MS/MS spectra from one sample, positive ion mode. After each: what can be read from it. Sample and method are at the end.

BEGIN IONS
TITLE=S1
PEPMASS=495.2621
70.0655 23 C4H8N+
120.0811 100
121.0846 11
161.0605 14 C10H9O2+
217.1340 100 C13H17N2O+
218.1364 18
245.1290 50 C14H17N2O2+
251.1394 43 C13H19N2O3+
348.1925 34 C18H26N3O4+
495.2605 11 C27H35N4O5+ (precursor)
END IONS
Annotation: Tentative composition C27H35N4O5+. (p = 0.59). It comes off at 246 s.
Chance of each structure for C27H34N4O5 [M+H]+: CC(C)(NC(=O)C(Cc1ccccc1)NC(=O)C(Cc1ccccc1)NC(=O)C1CCCN1)C(=O)O (in silico), p=20% | other, p=80%

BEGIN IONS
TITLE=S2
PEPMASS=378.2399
86.0970 27 C5H12N+
120.0812 100
121.0841 10
157.1340 15 C8H17N2O+
185.1290 4 C9H17N2O2+
191.1181 6 C11H15N2O+
194.1181 80 C11H16NO2+
195.1219 9
265.1558 9 C14H21N2O3+
END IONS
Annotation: Ion C20H32N3O4+, likely [M+H]+ of C20H31N3O4; structure open. This scan alone may not settle the call. (p = 0.80). It comes off at 248 s.
Chance of each structure for C20H31N3O4 [M+H]+: Phe-Val-Ile, CCC(C)C(NC(=O)C(NC(=O)C(N)Cc1ccccc1)C(C)C)C(=O)O, p=6% | Phe-Val-Leu, CC(C)CC(NC(=O)C(NC(=O)C(N)Cc1ccccc1)C(C)C)C(=O)O, p=4% | other, p=90%

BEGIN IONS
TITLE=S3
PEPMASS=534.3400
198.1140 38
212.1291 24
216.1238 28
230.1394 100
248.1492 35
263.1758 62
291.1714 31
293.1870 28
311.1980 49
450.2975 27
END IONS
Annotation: Unknown. It comes off at 248 s.

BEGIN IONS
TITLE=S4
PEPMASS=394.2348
72.0806 8 C4H10N+
86.0966 16 C5H12N+
120.0810 100
121.0840 9
160.1337 31 C8H18NO2+
162.0924 14 C10H12NO+
171.1494 7 C9H19N2O+
173.1288 9 C8H17N2O2+
194.1182 12 C11H16NO2+
207.1136 39 C11H15N2O2+
END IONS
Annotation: Ion C20H32N3O5+, likely [M+H]+ of C20H31N3O5; structure open. (p = 0.82). It comes off at 249 s.

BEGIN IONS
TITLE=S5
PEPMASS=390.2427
72.0816 14 C4H10N+
86.0968 24 C5H12N+
104.0532 29 C4H10NS+
120.0811 72
146.1182 15 C7H16NO2+
158.1004 98 C8H16NS+
160.1338 53 C8H18NO2+
203.1220 100 C9H19N2OS+
204.1249 10
219.1497 20
END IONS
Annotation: Tentative composition C18H36N3O4S+. (p = 0.70). It comes off at 251 s.

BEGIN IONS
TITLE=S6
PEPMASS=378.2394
86.0965 15 C5H12N+
120.0810 100
121.0847 10
160.1339 27 C8H18NO2+
191.1184 21 C11H15N2O+
END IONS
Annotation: [M+H]+ of C20H31N3O4; a weak lead is Leu-Phe-Val, CC(C)CC(N)C(=O)NC(Cc1ccccc1)C(=O)NC(C(=O)O)C(C)C or something close to it. Likely class: Polypeptides. (p = 0.51). It comes off at 252 s.

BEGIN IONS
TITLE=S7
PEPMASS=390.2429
86.0971 22 C5H12N+
104.0529 28 C4H10NS+
110.0968 8 C7H12N+
120.0812 72
146.1195 13
158.1003 100 C8H16NS+
160.1331 48 C8H18NO2+
185.0946 9
203.1222 74 C9H19N2OS+
219.1501 10
END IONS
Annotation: Tentative composition C18H36N3O4S+. (p = 0.70). It comes off at 253 s.

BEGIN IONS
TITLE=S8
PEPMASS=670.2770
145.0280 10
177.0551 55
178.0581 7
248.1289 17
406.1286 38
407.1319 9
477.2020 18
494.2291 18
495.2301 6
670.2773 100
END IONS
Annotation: Unknown. It comes off at 253 s.

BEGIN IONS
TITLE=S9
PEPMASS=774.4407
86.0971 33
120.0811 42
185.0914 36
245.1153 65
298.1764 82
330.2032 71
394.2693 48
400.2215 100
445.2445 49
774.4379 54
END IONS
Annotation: Fragments with one fitting formula: 86.0971 C5H12N+. Possible markers: 86.0971 (leucine or isoleucine immonium). It comes off at 253 s.

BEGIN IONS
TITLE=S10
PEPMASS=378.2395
86.0967 17 C5H12N+
120.0810 100
121.0843 8
157.1357 4
160.1341 33 C8H18NO2+
191.1187 16 C11H15N2O+
231.1703 4 C11H23N2O3+
END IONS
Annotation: [M+H]+ of C20H31N3O4; a weak lead is Leu-Phe-Val, CC(C)CC(N)C(=O)NC(Cc1ccccc1)C(=O)NC(C(=O)O)C(C)C or something close to it. Likely class: Polypeptides. (p = 0.51). It comes off at 254 s.

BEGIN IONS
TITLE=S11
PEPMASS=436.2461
86.0971 38 C5H12N+
110.0701 13
120.0805 78
132.0813 14 C9H10N+
136.0765 100 C8H10NO+
160.1334 47 C8H18NO2+
197.1287 19 C10H17N2O2+
249.1248 16 C13H17N2O3+
249.1562 15
323.1983 12 C17H27N2O4+
END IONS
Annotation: Ion C22H34N3O6+, likely [M+H]+ of C22H33N3O6; structure open. This scan alone may not settle the call. (p = 0.90). It comes off at 256 s.
Chance of each structure for C22H33N3O6 [M+H]+: CCOC(=O)C(CC(C)C)NC(=O)C(CCC(=O)O)NC(=O)C(N)Cc1ccccc1 (in silico), p=10% | other, p=90%

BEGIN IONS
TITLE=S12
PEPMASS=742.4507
155.0816 48 C7H11N2O2+
183.1499 82 C10H19N2O+
211.1448 99 C11H19N2O2+
231.1718 34 C11H23N2O3+
302.1504 30 C16H20N3O3+
324.2289 49 C17H30N3O3+
399.2032 34
441.3073 100 C22H41N4O5+
625.3719 43
742.4528 54 C38H60N7O8+ (precursor)
END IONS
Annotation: [M+H]+ of C38H59N7O8; a weak lead is CCC(C)C(NC(=O)C(NC(=O)C1CCCN1C(=O)C(Cc1ccccc1)NC(=O)C1CCCN1C(=O)CN)C(C)CC)C(=O)NC(C(=O)O)C(C)C or something close to it. (p = 0.52). It comes off at 261 s.
Chance of each structure for C38H59N7O8 [M+H]+: CCC(C)C(NC(=O)C(NC(=O)C1CCCN1C(=O)C(Cc1ccccc1)NC(=O)C1CCCN1C(=O)CN)C(C)CC)C(=O)NC(C(=O)O)C(C)C, p=42% | CCC(C)C(NC(=O)C1CCCN1C(=O)C(Cc1ccccc1)NC(=O)C1CCCN1C(=O)CN)C(=O)NC(CC(C)C)C(=O)NC(C(=O)O)C(C)C, p=12% | other, p=46%

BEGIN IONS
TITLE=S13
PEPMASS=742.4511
155.0823 59 C7H11N2O2+
183.1500 84 C10H19N2O+
211.1446 80 C11H19N2O2+
231.1710 29 C11H23N2O3+
302.1523 25
324.2290 41 C17H30N3O3+
399.2036 32
441.3080 100 C22H41N4O5+
512.2881 25 C27H38N5O5+
742.4520 52 C38H60N7O8+ (precursor)
END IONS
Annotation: [M+H]+ of C38H59N7O8; a weak lead is CCC(C)C(NC(=O)C(NC(=O)C1CCCN1C(=O)C(Cc1ccccc1)NC(=O)C1CCCN1C(=O)CN)C(C)CC)C(=O)NC(C(=O)O)C(C)C or something close to it. Likely class: Polypeptides. (p = 0.52). It comes off at 264 s.
Chance of each structure for C38H59N7O8 [M+H]+: CCC(C)C(NC(=O)C(NC(=O)C1CCCN1C(=O)C(Cc1ccccc1)NC(=O)C1CCCN1C(=O)CN)C(C)CC)C(=O)NC(C(=O)O)C(C)C, p=42% | CCC(C)C(NC(=O)C1CCCN1C(=O)C(Cc1ccccc1)NC(=O)C1CCCN1C(=O)CN)C(=O)NC(CC(C)C)C(=O)NC(C(=O)O)C(C)C, p=12% | other, p=46%

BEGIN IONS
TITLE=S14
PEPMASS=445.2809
86.0969 33 C5H12N+
120.0804 39
144.0815 13 C10H10N+
159.0931 21
160.1341 18 C8H18NO2+
174.0922 21 C11H12NO+
183.1477 13
185.1655 20 C10H21N2O+
216.1029 100 C13H14NO2+
233.1281 18 C13H17N2O2+
END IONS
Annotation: Ion C24H37N4O4+, likely [M+H]+ of C24H36N4O4; structure open. Likely class: Carboxylic acids and derivatives. (p = 0.85). It comes off at 266 s.

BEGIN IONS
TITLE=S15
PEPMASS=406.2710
72.0816 6 C4H10N+
86.0970 11 C5H12N+
120.0810 100
121.0843 10
160.1339 25 C8H18NO2+
219.1502 25 C13H19N2O+
END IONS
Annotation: Ion C22H36N3O4+, likely [M+H]+ of C22H35N3O4; structure open. This scan alone may not settle the call. (p = 0.79). It comes off at 270 s.
Chance of each structure for C22H35N3O4 [M+H]+: CCOC(=O)C(Cc1ccccc1)NC(=O)C(NC(=O)C(N)CC(C)C)C(C)C (in silico), p=12% | CCOC(=O)C(Cc1ccccc1)NC(=O)C(NC(=O)C(N)C(C)CC)C(C)C (in silico), p=3% | other, p=85%

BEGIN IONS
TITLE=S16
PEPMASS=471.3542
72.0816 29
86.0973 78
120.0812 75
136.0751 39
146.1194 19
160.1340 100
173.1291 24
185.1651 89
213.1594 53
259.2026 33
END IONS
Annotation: Fragments with one fitting formula: 173.1291 C8H17N2O2+, 160.1340 C8H18NO2+, 86.0973 C5H12N+, 72.0816 C4H10N+. Possible markers: 86.0973 (leucine or isoleucine immonium). Formula candidates: C24H47N4O5+ (score 0.13, explains 76%). It comes off at 271 s.

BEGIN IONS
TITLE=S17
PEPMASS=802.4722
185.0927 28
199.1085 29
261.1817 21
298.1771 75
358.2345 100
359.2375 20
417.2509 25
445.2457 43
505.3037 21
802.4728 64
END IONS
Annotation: Unknown. It comes off at 280 s.

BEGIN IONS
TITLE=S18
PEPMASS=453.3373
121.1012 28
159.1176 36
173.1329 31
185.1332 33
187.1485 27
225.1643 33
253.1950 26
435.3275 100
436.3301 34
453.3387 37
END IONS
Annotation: Neutral losses: H2O to 435.3275. Fragments with one fitting formula: 173.1329 C13H17+, 159.1176 C12H15+, 121.1012 C9H13+. It comes off at 283 s.

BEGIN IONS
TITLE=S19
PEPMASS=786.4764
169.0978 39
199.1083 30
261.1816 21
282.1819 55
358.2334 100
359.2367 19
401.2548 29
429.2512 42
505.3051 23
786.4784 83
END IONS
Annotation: Fragments with one fitting formula: 169.0978 C8H13N2O2+. It comes off at 283 s.

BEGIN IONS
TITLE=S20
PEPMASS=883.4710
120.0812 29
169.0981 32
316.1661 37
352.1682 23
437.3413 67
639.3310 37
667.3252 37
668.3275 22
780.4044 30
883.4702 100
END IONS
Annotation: Unassigned. It comes off at 295 s.

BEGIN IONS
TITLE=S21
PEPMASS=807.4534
145.0502 6 C6H9O4+
175.0611 8 C7H11O5+
205.0711 12 C8H13O6+
435.3260 99 C30H43O2+
436.3305 33
453.3367 100 C30H45O3+
454.3401 35
455.3433 7
471.3485 6 C30H47O4+
585.3792 9 C35H53O7+
END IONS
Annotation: Tentative composition C43H67O14+. (p = 0.50). It comes off at 296 s.

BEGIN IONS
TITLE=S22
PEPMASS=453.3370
147.1179 35 C11H15+
159.1169 36 C12H15+
161.1328 44 C12H17+
173.1330 41 C13H17+
175.1483 31 C13H19+
185.1321 30 C14H17+
187.1482 54 C14H19+
435.3289 100
436.3282 44
453.3358 43 C30H45O3+ (precursor)
END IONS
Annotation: Composition C30H45O3+; not identified further. (p = 1.00). It comes off at 301 s.

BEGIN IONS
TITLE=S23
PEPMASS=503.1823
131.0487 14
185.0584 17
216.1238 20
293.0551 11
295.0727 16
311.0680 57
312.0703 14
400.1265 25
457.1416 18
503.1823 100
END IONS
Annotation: Neutral losses: C2H6O to 457.1416. It comes off at 308 s.

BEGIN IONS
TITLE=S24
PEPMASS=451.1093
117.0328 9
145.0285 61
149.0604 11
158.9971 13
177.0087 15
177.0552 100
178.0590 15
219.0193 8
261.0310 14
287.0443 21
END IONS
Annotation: Unknown. It comes off at 309 s.

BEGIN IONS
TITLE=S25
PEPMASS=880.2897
109.0286 14 C6H5O2+
127.0392 10 C6H7O3+
169.0497 25 C8H9O4+
177.0551 100 C10H9O3+
178.0591 11
229.0715 8 C10H13O6+
303.0863 6 C16H15O6+
345.0978 20 C18H17O7+
437.3402 7
557.1654 13 C28H29O12+
END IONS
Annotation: [M+NH4]+ of C40H46O21; a weak lead is COc1cc(C=CC(=O)OCC2OC(COC(C)=O)(OC3OC(COC(C)=O)C(O)C(OC(C)=O)C3OC(C)=O)C(OC(=O)C=Cc3ccc(O)c(OC)c3)C2O)ccc1O or something close to it. Likely class: Carboxylic acids and derivatives. (p = 0.53). It comes off at 312 s.
Chance of each structure for C40H46O21 [M+NH4]+: COc1cc(C=CC(=O)OCC2OC(COC(C)=O)(OC3OC(COC(C)=O)C(OC(C)=O)C(O)C3OC(C)=O)C(OC(=O)C=Cc3ccc(O)c(OC)c3)C2O)ccc1O, p=30% | COc1cc(C=CC(=O)OCC2OC(COC(C)=O)(OC3OC(COC(C)=O)C(O)C(OC(C)=O)C3OC(C)=O)C(OC(=O)C=Cc3ccc(O)c(OC)c3)C2O)ccc1O, p=19% | COc1cc(C=CC(=O)OCC2OC(COC(C)=O)(OC3OC(COC(C)=O)C(OC(C)=O)C(OC(C)=O)C3O)C(OC(=O)C=Cc3ccc(O)c(OC)c3)C2O)ccc1O, p=9% | other, p=42%

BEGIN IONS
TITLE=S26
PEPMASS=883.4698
169.0500 6 C8H9O4+
175.1488 6 C13H19+
177.0555 21 C10H9O3+
187.1484 9 C14H19+
437.3423 100 C30H45O2+
438.3456 32
439.3478 5
455.3532 22 C30H47O3+
456.3573 7
559.3637 5 C33H51O7+
END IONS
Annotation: Ion C45H71O17+, likely [M+H]+ of C45H70O17; structure open. (p = 0.77). It comes off at 313 s.

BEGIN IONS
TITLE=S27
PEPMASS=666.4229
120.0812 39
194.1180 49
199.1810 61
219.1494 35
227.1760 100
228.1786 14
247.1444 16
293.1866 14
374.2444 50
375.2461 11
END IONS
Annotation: No confident match or formula. It comes off at 318 s.

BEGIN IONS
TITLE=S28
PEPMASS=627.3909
97.0284 45 C5H5O2+
115.0403 22
139.0386 41 C7H7O3+
157.0500 40 C7H9O4+
175.0608 43 C7H11O5+
363.0598 32
405.0723 21
435.3250 100 C30H43O2+
436.3285 33
624.0357 42
END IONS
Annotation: Tentative composition C37H55O8+. (p = 0.83). It comes off at 327 s.

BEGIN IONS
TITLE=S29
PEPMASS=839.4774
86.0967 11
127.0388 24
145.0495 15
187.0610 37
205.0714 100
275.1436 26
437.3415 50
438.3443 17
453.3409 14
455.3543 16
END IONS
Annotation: Fragments with one fitting formula: 86.0967 C5H12N+. It comes off at 337 s.

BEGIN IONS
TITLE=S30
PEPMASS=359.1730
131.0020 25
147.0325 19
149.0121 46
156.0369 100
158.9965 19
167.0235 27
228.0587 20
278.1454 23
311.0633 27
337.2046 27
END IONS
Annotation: Unknown. It comes off at 373 s.

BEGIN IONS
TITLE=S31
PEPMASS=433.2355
93.0698 20 C7H9+
95.0857 17 C7H11+
98.9838 32 H4O4P+
109.1016 18 C8H13+
121.1012 21 C9H13+
135.1180 15 C10H15+
155.0105 14 C3H8O5P+
261.2210 37 C18H29O+
335.2581 100 C21H35O3+ (H3PO4 lost)
336.2600 19
END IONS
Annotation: Ion C21H38O7P+, likely [M+H]+ of C21H37O7P; structure open. Likely class: Glycerophospholipids. (p = 0.89). It comes off at 386 s.

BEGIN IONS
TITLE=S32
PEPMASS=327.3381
71.0865 4
72.0805 7 C4H10N+
95.0862 6 C7H11+
239.2361 9
256.2645 11 C16H34NO+ (C4H9N lost)
310.3111 100 C20H40NO+ (NH3 lost)
311.3146 12
312.3186 6
327.3377 19 C20H43N2O+ (precursor)
END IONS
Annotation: Ion C20H43N2O+, likely [M+H]+ of C20H42N2O; structure open. Likely class: Fatty Acyls. (p = 0.99). It comes off at 391 s.
Chance of each structure for C20H42N2O [M+H]+: palmitoylputrescine, CCCCCCCCCCCCCCCC(=O)NCCCCN, p=30% | N-(2-aminoethyl)octadecanamide, CCCCCCCCCCCCCCCCCC(=O)NCCN, p=4% | other, p=66%

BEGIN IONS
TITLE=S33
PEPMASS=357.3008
83.0865 35 C6H11+
95.0855 47 C7H11+
109.1012 46 C8H13+
121.1015 100 C9H13+
135.1172 65 C10H15+
149.0120 61
149.1329 39 C11H17+
156.0367 80
247.2415 51 C18H31+
265.2548 52
END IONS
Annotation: Ion C21H41O4+, likely [M+H]+ of C21H40O4; structure open. Likely class: Glycerolipids. (p = 0.98). It comes off at 394 s.

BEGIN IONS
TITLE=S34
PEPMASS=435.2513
81.0706 9 C6H9+
95.0859 14 C7H11+
98.9845 16 H4O4P+
109.1015 9 C8H13+
123.1173 6 C9H15+
155.0108 13 C3H8O5P+
173.0217 8 C3H10O6P+
263.2388 12
337.2748 100 C21H37O3+ (H3PO4 lost)
338.2784 21
END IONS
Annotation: Tentatively the lipid LPA 18:2 (C21H39O7P, [M+H]+). (p = 0.58). It comes off at 405 s.

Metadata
Source given for the study: food metagenome
Instrument: maXis
Preparation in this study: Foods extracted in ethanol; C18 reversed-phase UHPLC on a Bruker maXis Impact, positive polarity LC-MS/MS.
Sample metadata: material: food; method: C18 RP-UHPLC, positive mode, maXis Impact; extract: ethanol; dose: 1x dilution
Dataset: FOOD Project - Plate 1
